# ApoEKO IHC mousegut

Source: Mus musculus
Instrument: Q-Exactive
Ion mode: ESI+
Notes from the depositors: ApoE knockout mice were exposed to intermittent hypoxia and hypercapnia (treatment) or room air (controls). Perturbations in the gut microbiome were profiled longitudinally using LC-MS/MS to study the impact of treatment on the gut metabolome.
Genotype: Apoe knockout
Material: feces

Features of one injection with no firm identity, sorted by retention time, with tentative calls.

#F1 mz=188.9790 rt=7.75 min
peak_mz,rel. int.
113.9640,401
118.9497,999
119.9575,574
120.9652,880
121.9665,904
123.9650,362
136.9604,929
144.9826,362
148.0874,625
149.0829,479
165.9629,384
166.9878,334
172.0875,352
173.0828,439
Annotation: Reads as inorganic or metal-containing ion. (p = 0.65)

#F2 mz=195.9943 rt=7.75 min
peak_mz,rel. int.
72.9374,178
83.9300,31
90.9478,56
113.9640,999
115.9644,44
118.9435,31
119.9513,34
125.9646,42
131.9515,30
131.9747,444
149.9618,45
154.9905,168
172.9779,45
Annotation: Reads as inorganic or metal-containing ion. (p = 0.80)

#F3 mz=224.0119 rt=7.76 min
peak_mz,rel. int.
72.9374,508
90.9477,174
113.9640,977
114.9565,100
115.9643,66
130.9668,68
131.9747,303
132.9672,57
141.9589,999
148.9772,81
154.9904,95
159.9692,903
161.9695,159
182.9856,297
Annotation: Reads as inorganic or metal-containing ion. (p = 0.80)

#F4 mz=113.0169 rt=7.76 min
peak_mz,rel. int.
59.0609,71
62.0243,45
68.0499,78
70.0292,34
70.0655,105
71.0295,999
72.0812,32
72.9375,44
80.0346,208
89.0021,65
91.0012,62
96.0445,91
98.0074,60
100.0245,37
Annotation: No confident formula. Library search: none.

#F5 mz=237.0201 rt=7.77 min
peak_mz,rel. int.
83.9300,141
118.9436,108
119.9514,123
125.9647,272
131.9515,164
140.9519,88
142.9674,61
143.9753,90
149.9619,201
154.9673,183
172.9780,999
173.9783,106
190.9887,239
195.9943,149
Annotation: Reads as inorganic or metal-containing ion. (p = 0.80)

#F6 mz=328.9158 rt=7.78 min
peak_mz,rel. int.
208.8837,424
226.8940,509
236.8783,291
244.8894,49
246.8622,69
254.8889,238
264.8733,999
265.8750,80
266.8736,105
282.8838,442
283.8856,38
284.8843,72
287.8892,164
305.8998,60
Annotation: Reads as inorganic or metal-containing ion. (p = 0.80)

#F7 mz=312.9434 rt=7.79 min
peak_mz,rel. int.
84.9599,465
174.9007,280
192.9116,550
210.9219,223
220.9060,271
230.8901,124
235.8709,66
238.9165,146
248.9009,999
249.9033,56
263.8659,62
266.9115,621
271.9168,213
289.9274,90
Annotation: Reads as inorganic or metal-containing ion. (p = 0.80)

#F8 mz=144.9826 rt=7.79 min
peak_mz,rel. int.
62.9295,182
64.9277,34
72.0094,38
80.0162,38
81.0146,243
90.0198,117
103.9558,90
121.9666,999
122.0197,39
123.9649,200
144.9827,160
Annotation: Reads as inorganic or metal-containing ion. (p = 0.80)

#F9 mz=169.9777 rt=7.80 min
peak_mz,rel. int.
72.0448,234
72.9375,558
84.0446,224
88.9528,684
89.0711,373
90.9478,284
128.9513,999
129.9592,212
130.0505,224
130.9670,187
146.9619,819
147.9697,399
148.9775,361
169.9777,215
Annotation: Reads as inorganic or metal-containing ion. (p = 0.80)

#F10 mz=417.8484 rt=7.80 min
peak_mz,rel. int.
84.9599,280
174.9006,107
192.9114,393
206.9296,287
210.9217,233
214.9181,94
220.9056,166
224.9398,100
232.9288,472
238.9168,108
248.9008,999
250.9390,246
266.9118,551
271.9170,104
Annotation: Reads as inorganic or metal-containing ion. (p = 0.80)

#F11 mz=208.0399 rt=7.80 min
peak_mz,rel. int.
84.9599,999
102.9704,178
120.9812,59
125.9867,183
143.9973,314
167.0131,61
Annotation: Probably not a sample metabolite as such: calcium adduct ion, CaC7H10N3O2+. (p = 0.80)

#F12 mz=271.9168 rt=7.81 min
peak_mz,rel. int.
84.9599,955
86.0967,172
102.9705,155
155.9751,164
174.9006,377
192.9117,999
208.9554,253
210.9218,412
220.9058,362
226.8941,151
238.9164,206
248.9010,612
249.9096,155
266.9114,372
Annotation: Reads as inorganic or metal-containing ion. (p = 0.80)

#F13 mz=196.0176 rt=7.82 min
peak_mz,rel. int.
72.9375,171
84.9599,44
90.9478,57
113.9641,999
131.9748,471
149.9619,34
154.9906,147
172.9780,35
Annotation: Reads as inorganic or metal-containing ion. (p = 0.80)

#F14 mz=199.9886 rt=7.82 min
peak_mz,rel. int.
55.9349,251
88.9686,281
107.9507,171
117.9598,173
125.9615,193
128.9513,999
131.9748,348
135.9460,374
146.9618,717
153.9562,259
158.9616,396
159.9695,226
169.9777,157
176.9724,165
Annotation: Reads as inorganic or metal-containing ion. (p = 0.80)

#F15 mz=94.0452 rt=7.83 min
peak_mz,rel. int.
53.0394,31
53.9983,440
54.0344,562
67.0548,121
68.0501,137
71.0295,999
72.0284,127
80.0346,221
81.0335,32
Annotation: No confident formula. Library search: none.

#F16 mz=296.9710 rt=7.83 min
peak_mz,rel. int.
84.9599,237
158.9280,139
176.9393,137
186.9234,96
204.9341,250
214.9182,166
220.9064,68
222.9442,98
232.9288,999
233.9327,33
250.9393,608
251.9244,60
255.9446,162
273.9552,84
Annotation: Reads as inorganic or metal-containing ion. (p = 0.80)

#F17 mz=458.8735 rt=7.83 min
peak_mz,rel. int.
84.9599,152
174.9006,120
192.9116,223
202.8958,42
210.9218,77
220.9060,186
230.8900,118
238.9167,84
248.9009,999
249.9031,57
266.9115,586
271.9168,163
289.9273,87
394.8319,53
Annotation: Reads as inorganic or metal-containing ion. (p = 0.80)

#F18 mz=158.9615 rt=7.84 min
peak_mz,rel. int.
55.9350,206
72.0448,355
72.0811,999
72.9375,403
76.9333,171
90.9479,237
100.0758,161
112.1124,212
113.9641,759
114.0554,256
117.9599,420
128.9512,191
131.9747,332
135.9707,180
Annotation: Reads as inorganic or metal-containing ion. This scan alone may not settle the call. (p = 0.78)

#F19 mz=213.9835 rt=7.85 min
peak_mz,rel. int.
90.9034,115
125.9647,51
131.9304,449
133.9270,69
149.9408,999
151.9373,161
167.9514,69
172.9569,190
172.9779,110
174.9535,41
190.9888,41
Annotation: Reads as inorganic or metal-containing ion. (p = 0.80)

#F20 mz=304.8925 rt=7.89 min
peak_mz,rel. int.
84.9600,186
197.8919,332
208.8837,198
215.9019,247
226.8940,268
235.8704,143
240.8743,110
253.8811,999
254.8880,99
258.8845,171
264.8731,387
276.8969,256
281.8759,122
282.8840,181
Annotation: Reads as inorganic or metal-containing ion. (p = 0.80)

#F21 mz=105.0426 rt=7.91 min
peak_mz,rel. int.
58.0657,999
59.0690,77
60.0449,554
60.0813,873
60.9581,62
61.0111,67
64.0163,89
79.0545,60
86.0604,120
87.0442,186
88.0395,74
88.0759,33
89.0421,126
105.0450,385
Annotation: Composition C4H6N2Na+; not identified further. This ion alone may not settle the call.

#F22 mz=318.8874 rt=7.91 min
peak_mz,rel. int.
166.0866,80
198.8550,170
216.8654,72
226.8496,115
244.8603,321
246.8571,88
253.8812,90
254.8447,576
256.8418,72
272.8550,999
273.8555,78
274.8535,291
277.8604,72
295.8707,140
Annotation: Reads as inorganic or metal-containing ion. (p = 0.80)

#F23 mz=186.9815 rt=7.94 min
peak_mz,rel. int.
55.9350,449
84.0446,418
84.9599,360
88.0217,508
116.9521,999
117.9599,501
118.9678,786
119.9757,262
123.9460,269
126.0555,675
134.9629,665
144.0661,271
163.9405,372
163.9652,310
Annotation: Reads as inorganic or metal-containing ion. (p = 0.80)

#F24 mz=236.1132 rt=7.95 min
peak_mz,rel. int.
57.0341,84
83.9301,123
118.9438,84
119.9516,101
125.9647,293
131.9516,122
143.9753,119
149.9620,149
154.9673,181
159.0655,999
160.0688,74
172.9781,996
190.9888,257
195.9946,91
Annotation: [M+NH4]+ of C9H14O6; best candidate, uncertain: triacetin, CC(=O)OCC(COC(C)=O)OC(C)=O. Some main peaks are unassigned, so the spectrum may be mixed.

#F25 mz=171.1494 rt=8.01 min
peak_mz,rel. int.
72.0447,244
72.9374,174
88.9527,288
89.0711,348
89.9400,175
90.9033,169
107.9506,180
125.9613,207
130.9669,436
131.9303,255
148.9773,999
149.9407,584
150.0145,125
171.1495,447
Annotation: Tentative composition C9H19N2O+. Some main peaks are unassigned, so the spectrum may be mixed.

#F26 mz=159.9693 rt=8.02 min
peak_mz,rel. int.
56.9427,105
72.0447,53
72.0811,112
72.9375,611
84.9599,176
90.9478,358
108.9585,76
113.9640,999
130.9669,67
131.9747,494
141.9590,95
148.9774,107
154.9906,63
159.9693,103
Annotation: Reads as inorganic or metal-containing ion. (p = 0.80)

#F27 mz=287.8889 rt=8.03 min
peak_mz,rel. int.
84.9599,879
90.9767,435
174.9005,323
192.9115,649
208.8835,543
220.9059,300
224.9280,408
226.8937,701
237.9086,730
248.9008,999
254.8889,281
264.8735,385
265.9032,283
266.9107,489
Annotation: Reads as inorganic or metal-containing ion. (p = 0.80)

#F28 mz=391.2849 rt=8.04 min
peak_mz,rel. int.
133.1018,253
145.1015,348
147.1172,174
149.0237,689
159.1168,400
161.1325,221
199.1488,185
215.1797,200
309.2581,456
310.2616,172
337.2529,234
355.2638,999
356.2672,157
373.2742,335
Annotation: [M+H]+ of C24H38O4; probably 12-Ketolithocholic acid, CC(CCC(=O)O)C1CCC2C3CCC4CC(O)CCC4(C)C3CC(=O)C12C or a near isomer. Class: Steroids and steroid derivatives. (p = 0.74).
Possible structures for C24H38O4 [M+H]+ (probability): 12-Ketolithocholic acid, CC(CCC(=O)O)C1CCC2C3CCC4CC(O)CCC4(C)C3CC(=O)C12C (0.23); 3beta-Hydroxy-11-oxo-5beta-cholan-24-oic Acid, CC(CCC(=O)O)C1CCC2C3CCC4CC(O)CCC4(C)C3C(=O)CC12C (0.12); 3alpha,7beta-Dihydroxy-5beta-chol-22-en-24-oic Acid, CC(C=CC(=O)O)C1CCC2C3C(O)CC4CC(O)CCC4(C)C3CCC12C (0.06); 7beta-Hydroxy-12-oxo-5beta-cholan-24-oic Acid, CC(CCC(=O)O)C1CCC2C3C(O)CC4CCCCC4(C)C3CC(=O)C12C (0.05); something else (0.54)
Peak assignments: m/z 373.2742 C24H37O3+ (H2O lost); m/z 355.2638 C24H35O2+ (2 H2O lost); m/z 337.2529 C24H33O+ (3 H2O lost); m/z 309.2581 C23H33+ (CH6O4 lost); m/z 215.1797 C16H23+; m/z 199.1488 C15H19+; m/z 161.1325 C12H17+; m/z 159.1168 C12H15+; m/z 149.0237 C8H5O3+; m/z 147.1172 C11H15+; m/z 145.1015 C11H13+; m/z 133.1018 C10H13+

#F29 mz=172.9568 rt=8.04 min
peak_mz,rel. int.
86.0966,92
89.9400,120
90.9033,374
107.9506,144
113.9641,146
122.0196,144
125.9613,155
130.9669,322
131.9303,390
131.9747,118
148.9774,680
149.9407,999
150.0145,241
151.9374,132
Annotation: Reads as inorganic or metal-containing ion. (p = 0.80)
